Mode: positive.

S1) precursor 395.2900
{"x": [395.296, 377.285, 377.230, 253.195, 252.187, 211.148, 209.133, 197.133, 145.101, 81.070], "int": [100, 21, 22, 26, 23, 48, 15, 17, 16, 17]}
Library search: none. Tentative formulas, best first: C22H39N2O4+ (score 0.46, explains 84%). Fragments with one fitting formula: 145.101 C11H13+, 81.070 C6H9+. Observed at 4.0 min.

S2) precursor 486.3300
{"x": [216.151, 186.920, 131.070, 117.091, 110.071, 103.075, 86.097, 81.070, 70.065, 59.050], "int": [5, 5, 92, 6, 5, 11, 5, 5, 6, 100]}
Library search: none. No formula scored well. Fragments with one fitting formula: 131.070 C6H11O3+, 117.091 C6H13O2+, 110.071 C5H8N3+, 86.097 C5H12N+, 81.070 C6H9+, 70.065 C4H8N+, 59.050 C3H7O+. Observed at 4.1 min.

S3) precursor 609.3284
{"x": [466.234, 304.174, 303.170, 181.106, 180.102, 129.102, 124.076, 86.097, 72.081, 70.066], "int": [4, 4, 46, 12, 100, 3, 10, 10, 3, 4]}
Ion formula probably C33H45N4O7+. Observed at 4.1 min.
Peaks:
86.097: C5H12N+
124.076: C7H10NO+
180.102: C10H14NO2+
303.170: C17H23N2O3+

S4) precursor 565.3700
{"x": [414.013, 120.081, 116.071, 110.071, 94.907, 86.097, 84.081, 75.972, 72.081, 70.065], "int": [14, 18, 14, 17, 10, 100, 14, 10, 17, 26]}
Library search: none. Tentative formulas, best first: C28H49N6O6+ (score 0.11, explains 78%). Fragments with one fitting formula: 120.081 C8H10N+, 116.071 C5H10NO2+, 110.071 C5H8N3+, 86.097 C5H12N+, 84.081 C5H10N+, 72.081 C4H10N+, 70.065 C4H8N+. Commonly read as 120.081 (phenylalanine immonium), 110.071 (histidine immonium), 86.097 (leucine or isoleucine immonium), though other structures fit. Observed at 4.1 min.

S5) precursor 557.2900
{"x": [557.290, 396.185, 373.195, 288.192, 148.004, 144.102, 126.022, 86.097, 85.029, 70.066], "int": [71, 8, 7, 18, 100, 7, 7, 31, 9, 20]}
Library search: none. No formula scored well. Fragments with one fitting formula: 86.097 C5H12N+, 85.029 C4H5O2+, 70.066 C4H8N+. Commonly read as 86.097 (leucine or isoleucine immonium), 70.066 (proline immonium), though other structures fit. Observed at 4.1 min.

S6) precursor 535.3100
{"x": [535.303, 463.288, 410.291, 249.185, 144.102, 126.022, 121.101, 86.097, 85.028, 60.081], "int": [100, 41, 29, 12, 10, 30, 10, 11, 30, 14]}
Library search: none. No formula scored well. Fragments with one fitting formula: 121.101 C9H13+, 86.097 C5H12N+, 85.028 C4H5O2+, 60.081 C3H10N+. Commonly read as 86.097 (leucine or isoleucine immonium), 85.028 (the acylcarnitine marker), though other structures fit. Observed at 4.1 min.

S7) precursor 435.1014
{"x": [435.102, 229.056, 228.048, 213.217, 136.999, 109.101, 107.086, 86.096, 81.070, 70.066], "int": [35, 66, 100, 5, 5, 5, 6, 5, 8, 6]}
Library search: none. Tentative formulas, best first: C17H20N2NaO10+ (score 0.08, explains 94%). Fragments with one fitting formula: 107.086 C8H11+, 81.070 C6H9+, 70.066 C4H8N+. Observed at 4.1 min.

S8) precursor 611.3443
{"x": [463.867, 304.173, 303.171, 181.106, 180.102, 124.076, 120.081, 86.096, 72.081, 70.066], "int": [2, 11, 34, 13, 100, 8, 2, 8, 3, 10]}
Ion formula probably C33H47N4O7+. Observed at 4.1 min.
Peaks:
70.066: C4H8N+
86.096: C5H12N+
124.076: C7H10NO+
180.102: C10H14NO2+
303.171: C17H23N2O3+

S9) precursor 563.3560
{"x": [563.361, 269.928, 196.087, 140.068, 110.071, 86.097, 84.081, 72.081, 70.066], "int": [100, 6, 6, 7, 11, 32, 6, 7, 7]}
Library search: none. No formula scored well. Fragments with one fitting formula: 110.071 C5H8N3+, 86.097 C5H12N+, 84.081 C5H10N+, 72.081 C4H10N+, 70.066 C4H8N+. Commonly read as 110.071 (histidine immonium), 86.097 (leucine or isoleucine immonium), 84.081 (lysine or pipecolate immonium), though other structures fit. Observed at 4.1 min.

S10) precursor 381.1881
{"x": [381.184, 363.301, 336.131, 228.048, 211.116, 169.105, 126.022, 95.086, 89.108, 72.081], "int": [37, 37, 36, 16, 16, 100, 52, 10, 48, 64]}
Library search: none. Tentative formulas, best first: C16H33N2O4S2+ (score 0.09, explains 74%). Precursor loses C2H7N to 336.131. Fragments with one fitting formula: 95.086 C7H11+, 89.108 C4H13N2+, 72.081 C4H10N+. Observed at 4.1 min.

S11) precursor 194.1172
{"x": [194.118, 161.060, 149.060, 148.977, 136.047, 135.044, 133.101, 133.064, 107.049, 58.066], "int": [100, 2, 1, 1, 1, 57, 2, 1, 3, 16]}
[M]+ of C11H16NO2; best candidate, uncertain: (4-carboxyphenyl)methyl-trimethylazanium, C[N+](C)(C)Cc1ccc(C(=O)O)cc1. Observed at 4.2 min.
Peaks:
58.066: C3H8N+ (C8H8O2 lost)
107.049: C7H7O+ (C4H9NO lost)
135.044: C8H7O2+ (C3H9N lost)
194.118: C11H16NO2+ precursor
Possible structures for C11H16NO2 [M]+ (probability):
(4-carboxyphenyl)methyl-trimethylazanium, C[N+](C)(C)Cc1ccc(C(=O)O)cc1, p=0.57
(3-carboxyphenyl)methyl-trimethylazanium, C[N+](C)(C)Cc1cccc(C(=O)O)c1, p=0.06
other, p=0.37

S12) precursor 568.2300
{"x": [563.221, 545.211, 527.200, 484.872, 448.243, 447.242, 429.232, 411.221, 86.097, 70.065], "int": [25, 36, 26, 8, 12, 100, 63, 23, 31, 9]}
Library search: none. No formula scored well. Fragments with one fitting formula: 86.097 C5H12N+, 70.065 C4H8N+. Commonly read as 86.097 (leucine or isoleucine immonium), though other structures fit. Observed at 4.2 min.

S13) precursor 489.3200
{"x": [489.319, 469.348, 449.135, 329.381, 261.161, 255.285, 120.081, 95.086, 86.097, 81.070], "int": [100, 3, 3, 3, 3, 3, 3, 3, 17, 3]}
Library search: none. No formula scored well. Fragments with one fitting formula: 120.081 C8H10N+, 95.086 C7H11+, 86.097 C5H12N+, 81.070 C6H9+. Commonly read as 120.081 (phenylalanine immonium), 86.097 (leucine or isoleucine immonium), though other structures fit. Observed at 4.2 min.

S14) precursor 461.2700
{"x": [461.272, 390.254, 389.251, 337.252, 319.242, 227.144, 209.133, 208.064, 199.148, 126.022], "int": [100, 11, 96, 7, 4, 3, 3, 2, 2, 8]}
Ion formula probably C21H42NaO9+. This scan alone may not settle the call. Observed at 4.2 min.
Peaks:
389.251: C18H38NaO7+ (C3H4O2 lost)
461.272: C21H42NaO9+ precursor
Possible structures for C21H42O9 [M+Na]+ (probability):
CC(O)COC(C)COC(C)COC(C)COC(C)COC(C)COCCC(=O)O, p=0.15
CC(O)COC(C)COC(C)COC(C)COC(C)COC(C)COC(C)C(=O)O (in silico), p=0.07
other, p=0.78

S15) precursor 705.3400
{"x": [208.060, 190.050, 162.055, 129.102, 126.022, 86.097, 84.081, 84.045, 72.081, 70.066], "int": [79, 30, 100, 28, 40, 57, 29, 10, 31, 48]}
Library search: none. No formula scored well. Fragments with one fitting formula: 86.097 C5H12N+, 84.081 C5H10N+, 84.045 C4H6NO+, 72.081 C4H10N+, 70.066 C4H8N+. Commonly read as 86.097 (leucine or isoleucine immonium), 84.081 (lysine or pipecolate immonium), 70.066 (proline immonium), though other structures fit. Observed at 4.2 min.

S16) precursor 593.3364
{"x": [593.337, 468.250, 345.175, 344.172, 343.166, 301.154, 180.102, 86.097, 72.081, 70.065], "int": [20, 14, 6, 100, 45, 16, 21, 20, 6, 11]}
Ion formula probably C33H45N4O6+. This scan alone may not settle the call. Observed at 4.3 min.
Peaks:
70.065: C4H8N+
72.081: C4H10N+
86.097: C5H12N+
180.102: C10H14NO2+
301.154: C17H21N2O3+
343.166: C19H23N2O4+
344.172: C19H24N2O4+•
468.250: C26H34N3O5+ (C7H11NO lost)
593.337: C33H45N4O6+ precursor
Possible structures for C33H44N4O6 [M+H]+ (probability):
Urobilinogen, CCC1=C(C)C(Cc2[nH]c(Cc3[nH]c(CC4NC(=O)C(C)=C4CC)c(C)c3CCC(=O)O)c(CCC(=O)O)c2C)NC1=O, p=0.37
CCC=C(C)C(Cc1[nH]c(C=C2N=C(CC3NC(=O)C(C)=C3CC)C(C)=C2CCC(=O)O)c(CCC(=O)O)c1C)NC=O, p=0.06
other, p=0.57

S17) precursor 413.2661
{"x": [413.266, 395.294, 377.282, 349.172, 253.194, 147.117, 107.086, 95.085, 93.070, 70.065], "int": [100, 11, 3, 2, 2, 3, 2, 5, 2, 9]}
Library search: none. No formula scored well. Fragments with one fitting formula: 147.117 C11H15+, 107.086 C8H11+, 95.085 C7H11+, 93.070 C7H9+, 70.065 C4H8N+. Commonly read as 70.065 (proline immonium), though other structures fit. Observed at 4.3 min.

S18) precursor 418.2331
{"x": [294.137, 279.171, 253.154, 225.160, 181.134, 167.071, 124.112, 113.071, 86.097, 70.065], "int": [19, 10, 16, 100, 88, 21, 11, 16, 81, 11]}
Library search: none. Tentative formulas, best first: C22H32N3O5+ (score 0.36, explains 89%). Fragments with one fitting formula: 124.112 C8H14N+, 113.071 C5H9N2O+, 86.097 C5H12N+, 70.065 C4H8N+. Commonly read as 86.097 (leucine or isoleucine immonium), though other structures fit. Observed at 4.3 min.

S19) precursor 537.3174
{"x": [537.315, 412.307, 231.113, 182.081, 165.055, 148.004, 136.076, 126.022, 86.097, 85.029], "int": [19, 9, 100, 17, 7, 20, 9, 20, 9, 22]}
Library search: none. No formula scored well. Fragments with one fitting formula: 136.076 C8H10NO+, 86.097 C5H12N+, 85.029 C4H5O2+. Observed at 4.3 min.

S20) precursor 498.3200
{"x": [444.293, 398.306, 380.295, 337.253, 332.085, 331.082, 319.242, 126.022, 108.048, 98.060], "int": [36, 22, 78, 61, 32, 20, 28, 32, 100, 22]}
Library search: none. No formula scored well. Observed at 4.3 min.

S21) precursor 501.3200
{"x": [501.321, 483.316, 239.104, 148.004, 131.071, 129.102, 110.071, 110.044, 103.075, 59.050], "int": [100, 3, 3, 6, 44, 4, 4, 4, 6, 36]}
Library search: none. No formula scored well. Fragments with one fitting formula: 131.071 C6H11O3+, 110.071 C5H8N3+, 59.050 C3H7O+. Observed at 4.3 min.

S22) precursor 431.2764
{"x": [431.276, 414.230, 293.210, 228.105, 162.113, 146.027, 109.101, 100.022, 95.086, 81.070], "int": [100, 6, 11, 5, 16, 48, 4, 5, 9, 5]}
Composition C24H40NaO5+; not identified further. This scan alone may not settle the call. Observed at 4.3 min.

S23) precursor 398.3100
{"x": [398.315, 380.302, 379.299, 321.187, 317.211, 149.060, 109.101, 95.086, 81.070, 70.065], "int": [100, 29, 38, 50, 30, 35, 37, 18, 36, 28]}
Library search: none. No formula scored well. Fragments with one fitting formula: 109.101 C8H13+, 95.086 C7H11+, 81.070 C6H9+, 70.065 C4H8N+. Commonly read as 70.065 (proline immonium), though other structures fit. Observed at 4.3 min.

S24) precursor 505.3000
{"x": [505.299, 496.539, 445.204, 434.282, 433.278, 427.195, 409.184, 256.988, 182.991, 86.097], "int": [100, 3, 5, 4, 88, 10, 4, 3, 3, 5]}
Ion formula probably C23H46NaO10+. Another ion of the same compound would help confirm this. Observed at 4.3 min.

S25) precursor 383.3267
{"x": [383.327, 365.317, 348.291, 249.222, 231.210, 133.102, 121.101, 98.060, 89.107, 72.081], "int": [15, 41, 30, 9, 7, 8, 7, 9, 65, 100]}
Tentatively the lipid FA 18:2;O2 amide of putrescine (C22H42N2O3, [M+H]+). Observed at 4.3 min.
Peaks:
72.081: C4H10N+
89.107: C4H13N2+
98.060: C5H8NO+
121.101: C9H13+
133.102: C10H13+
249.222: C17H29O+ (C5H14N2O2 lost)
348.291: C22H38NO2+ (H2O + NH3 lost)
365.317: C22H41N2O2+ (H2O lost)
383.327: C22H43N2O3+ precursor

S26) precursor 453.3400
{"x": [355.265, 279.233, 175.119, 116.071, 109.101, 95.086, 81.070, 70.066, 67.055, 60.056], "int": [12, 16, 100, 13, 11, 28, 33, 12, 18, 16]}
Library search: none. No formula scored well. Fragments with one fitting formula: 116.071 C5H10NO2+, 109.101 C8H13+, 95.086 C7H11+, 81.070 C6H9+, 70.066 C4H8N+, 67.055 C5H7+. Observed at 4.3 min.

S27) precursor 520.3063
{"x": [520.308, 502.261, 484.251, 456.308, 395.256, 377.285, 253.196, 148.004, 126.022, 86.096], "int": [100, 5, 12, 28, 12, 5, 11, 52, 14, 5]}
Ion formula probably C27H47NNaO5S+. This scan alone may not settle the call. Observed at 4.4 min.
Peaks:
86.096: C5H12N+
126.022: C2H8NO3S+
148.004: C2H7NNaO3S+
377.285: C22H42NaOS+ (C5H5NO4 lost)
456.308: C26H43NNaO4+ (CH4OS lost)
520.308: C27H47NNaO5S+ precursor

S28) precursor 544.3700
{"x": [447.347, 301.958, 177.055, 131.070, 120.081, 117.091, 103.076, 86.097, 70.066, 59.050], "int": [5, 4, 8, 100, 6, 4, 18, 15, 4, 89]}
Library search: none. No formula scored well. Fragments with one fitting formula: 131.070 C6H11O3+, 120.081 C8H10N+, 103.076 C5H11O2+, 86.097 C5H12N+, 59.050 C3H7O+. Commonly read as 86.097 (leucine or isoleucine immonium), though other structures fit. Observed at 4.4 min.

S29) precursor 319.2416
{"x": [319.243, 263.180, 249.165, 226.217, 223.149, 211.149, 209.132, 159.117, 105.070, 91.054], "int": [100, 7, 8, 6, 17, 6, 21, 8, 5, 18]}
Ion formula probably C24H31+. Observed at 4.4 min.
Peaks:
91.054: C7H7+
105.070: C8H9+
159.117: C12H15+ (C12H16 lost)
209.132: C16H17+ (C8H14 lost)
211.149: C16H19+ (C8H12 lost)
223.149: C17H19+ (C7H12 lost)
249.165: C19H21+ (C5H10 lost)
263.180: C20H23+ (C4H8 lost)
319.243: C24H31+ precursor

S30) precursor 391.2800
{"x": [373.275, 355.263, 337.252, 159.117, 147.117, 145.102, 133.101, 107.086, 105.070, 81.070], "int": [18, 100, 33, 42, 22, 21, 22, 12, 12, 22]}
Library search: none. No formula scored well. Fragments with one fitting formula: 159.117 C12H15+, 147.117 C11H15+, 145.102 C11H13+, 133.101 C10H13+, 107.086 C8H11+, 105.070 C8H9+, 81.070 C6H9+. Observed at 4.4 min.

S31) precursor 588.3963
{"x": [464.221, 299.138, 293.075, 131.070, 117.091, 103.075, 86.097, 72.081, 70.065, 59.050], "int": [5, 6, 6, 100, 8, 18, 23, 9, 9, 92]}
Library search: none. Tentative formulas, best first: C27H58NO12+ (score 0.44, explains 78%). Fragments with one fitting formula: 131.070 C6H11O3+, 86.097 C5H12N+, 72.081 C4H10N+, 70.065 C4H8N+, 59.050 C3H7O+. Commonly read as 86.097 (leucine or isoleucine immonium), though other structures fit. Observed at 4.4 min.

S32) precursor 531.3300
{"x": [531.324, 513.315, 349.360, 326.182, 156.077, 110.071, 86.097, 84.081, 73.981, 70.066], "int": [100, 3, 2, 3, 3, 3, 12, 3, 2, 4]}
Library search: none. No formula scored well. Fragments with one fitting formula: 110.071 C5H8N3+, 86.097 C5H12N+, 84.081 C5H10N+, 70.066 C4H8N+. Commonly read as 110.071 (histidine immonium), 86.097 (leucine or isoleucine immonium), 84.081 (lysine or pipecolate immonium), though other structures fit. Observed at 4.4 min.

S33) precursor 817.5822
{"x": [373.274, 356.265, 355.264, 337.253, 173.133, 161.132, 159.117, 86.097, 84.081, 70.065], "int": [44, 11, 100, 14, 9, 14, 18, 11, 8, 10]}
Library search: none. No formula scored well. Fragments with one fitting formula: 173.133 C13H17+, 161.132 C12H17+, 159.117 C12H15+, 86.097 C5H12N+, 84.081 C5H10N+, 70.065 C4H8N+. Observed at 4.5 min.

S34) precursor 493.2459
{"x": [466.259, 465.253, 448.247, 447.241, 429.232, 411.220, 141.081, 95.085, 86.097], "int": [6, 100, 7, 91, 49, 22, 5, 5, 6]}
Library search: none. Tentative formulas, best first: C30H34N2NaO3+ (score 0.12, explains 83%). Precursor loses CO to 465.253, CH2O2 to 447.241, CH2O2 + H2O to 429.232. Fragments with one fitting formula: 86.097 C5H12N+. Observed at 4.5 min.

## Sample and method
Organism or sample type: Mus musculus
MS platform: Q Exactive
Preparation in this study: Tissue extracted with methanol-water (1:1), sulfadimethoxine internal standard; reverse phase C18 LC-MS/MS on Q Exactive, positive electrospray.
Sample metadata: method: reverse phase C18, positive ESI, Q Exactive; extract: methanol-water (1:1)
Data set: ABX 3D Mouse Plates 1-16
Keywords: 3DMouse
MassIVE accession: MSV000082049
